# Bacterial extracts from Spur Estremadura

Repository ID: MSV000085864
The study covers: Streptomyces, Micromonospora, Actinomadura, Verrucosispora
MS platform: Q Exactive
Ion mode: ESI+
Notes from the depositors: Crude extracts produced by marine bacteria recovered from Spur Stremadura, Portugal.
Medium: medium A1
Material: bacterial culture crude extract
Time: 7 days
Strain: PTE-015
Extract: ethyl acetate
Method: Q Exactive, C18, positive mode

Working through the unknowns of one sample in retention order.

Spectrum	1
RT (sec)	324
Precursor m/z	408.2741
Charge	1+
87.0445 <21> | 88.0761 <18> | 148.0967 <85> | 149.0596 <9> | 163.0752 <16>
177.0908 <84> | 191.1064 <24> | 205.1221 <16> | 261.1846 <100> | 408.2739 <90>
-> Tentative composition C23H38NO5+.

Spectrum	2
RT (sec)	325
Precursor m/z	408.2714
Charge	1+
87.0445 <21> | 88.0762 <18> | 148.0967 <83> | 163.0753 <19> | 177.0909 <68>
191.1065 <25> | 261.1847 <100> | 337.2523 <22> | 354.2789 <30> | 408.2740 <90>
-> Tentative composition C23H38NO5+. A better scan would help confirm this.

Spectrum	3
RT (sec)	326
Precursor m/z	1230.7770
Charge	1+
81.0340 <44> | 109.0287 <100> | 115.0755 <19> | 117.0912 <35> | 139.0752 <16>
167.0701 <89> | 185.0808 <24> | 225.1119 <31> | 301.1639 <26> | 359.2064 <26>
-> By mass alone: 81.0340 C5H5O+. No formula scored well. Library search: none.

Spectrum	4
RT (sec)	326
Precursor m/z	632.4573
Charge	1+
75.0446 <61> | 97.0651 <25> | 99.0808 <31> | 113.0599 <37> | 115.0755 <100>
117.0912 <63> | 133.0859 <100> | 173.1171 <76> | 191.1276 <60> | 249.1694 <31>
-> Tentatively CC(O)COC(C)COC(C)COC(COCC(C)OCC(C)OC(C)CO)COCC(C)OCC(C)OC(C)CO or a related isomer (C30H62O12, [M+NH4]+).

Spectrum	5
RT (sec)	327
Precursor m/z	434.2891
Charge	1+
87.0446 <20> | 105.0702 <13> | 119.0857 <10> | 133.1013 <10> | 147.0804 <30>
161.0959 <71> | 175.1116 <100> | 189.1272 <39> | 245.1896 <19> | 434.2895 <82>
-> By mass alone: 133.1013 C10H13+, 105.0702 C8H9+, 87.0446 C4H7O2+. Formula candidates: C25H40NO5+ 0.67. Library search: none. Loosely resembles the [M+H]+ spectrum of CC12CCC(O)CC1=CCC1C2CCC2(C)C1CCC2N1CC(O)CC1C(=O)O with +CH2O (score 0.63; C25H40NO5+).

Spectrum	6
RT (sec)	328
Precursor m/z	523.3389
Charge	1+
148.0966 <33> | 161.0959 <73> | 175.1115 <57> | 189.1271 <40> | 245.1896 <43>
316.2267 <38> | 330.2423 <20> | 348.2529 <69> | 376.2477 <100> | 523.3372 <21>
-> By mass alone: 148.0966 C6H14NO3+. Formula candidates: C28H47N2O7+ 0.15. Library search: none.

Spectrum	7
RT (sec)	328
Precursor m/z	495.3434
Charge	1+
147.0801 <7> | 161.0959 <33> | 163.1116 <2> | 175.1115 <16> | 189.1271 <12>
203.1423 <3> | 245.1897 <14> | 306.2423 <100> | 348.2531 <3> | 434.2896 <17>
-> Formula candidates: C27H47N2O6+ 0.35. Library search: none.

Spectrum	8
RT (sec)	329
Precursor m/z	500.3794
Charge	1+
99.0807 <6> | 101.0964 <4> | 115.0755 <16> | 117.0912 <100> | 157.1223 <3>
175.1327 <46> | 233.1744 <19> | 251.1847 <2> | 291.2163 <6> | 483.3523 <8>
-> Likely PPG (8), CC(O)COC(C)COC(C)COC(C)COC(C)COC(C)COC(C)COC(C)CO (C24H50O9, [M+NH4]+). Class: Organooxygen compounds.
Candidates for C24H50O9 [M+NH4]+, with the chance of each: PPG (8), CC(O)COC(C)COC(C)COC(C)COC(C)COC(C)COC(C)COC(C)CO (0.77); OCCCOCCCOCCCOCCCOCCCOCCCOCCCOCCCO (0.05); CC(O)COC(C)COC(C)COC(C)COCC(C)OCC(C)OCC(C)OCC(C)O (0.04); not listed (0.14)

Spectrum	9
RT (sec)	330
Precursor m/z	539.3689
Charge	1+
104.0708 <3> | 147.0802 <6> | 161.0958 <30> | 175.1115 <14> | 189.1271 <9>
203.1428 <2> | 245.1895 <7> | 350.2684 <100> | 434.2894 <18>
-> Formula candidates: C29H51N2O7+ 0.38. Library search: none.

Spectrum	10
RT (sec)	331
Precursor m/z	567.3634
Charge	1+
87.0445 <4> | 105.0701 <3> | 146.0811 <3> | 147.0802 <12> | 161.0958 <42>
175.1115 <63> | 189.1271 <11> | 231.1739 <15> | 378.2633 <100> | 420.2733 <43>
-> Formula candidates: C30H51N2O8+ 0.17. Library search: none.

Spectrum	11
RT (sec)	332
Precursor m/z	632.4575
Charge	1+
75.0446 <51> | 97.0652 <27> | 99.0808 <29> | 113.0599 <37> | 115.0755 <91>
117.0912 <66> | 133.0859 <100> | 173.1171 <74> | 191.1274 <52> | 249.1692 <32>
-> Tentatively CC(O)COC(C)COC(C)COC(COCC(C)OCC(C)OC(C)CO)COCC(C)OCC(C)OC(C)CO or a related isomer (C30H62O12, [M+NH4]+).

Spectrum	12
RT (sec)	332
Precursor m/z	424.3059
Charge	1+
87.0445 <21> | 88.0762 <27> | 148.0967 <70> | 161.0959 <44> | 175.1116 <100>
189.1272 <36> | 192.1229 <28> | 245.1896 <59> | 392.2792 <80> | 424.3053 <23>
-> Precursor loses CH4O to 392.2792. Tentative composition C24H42NO5+. A better scan would help confirm this.

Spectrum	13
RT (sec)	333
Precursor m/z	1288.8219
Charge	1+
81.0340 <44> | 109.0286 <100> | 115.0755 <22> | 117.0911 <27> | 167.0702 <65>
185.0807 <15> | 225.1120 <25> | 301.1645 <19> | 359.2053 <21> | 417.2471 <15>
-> By mass alone: 81.0340 C5H5O+. No formula scored well. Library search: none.

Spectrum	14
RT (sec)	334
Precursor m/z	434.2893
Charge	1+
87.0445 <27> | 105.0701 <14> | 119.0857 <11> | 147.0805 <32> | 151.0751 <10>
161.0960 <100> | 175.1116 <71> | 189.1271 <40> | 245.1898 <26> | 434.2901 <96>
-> By mass alone: 119.0857 C9H11+, 105.0701 C8H9+, 87.0445 C4H7O2+. Formula candidates: C25H40NO5+ 0.62. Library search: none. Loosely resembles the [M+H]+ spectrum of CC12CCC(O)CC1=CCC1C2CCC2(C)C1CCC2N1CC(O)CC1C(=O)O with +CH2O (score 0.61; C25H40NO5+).

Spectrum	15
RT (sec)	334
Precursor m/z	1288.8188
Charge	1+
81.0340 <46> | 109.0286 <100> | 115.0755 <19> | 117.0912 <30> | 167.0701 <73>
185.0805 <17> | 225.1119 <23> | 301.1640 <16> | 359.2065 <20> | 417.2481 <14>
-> By mass alone: 81.0340 C5H5O+. No formula scored well. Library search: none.
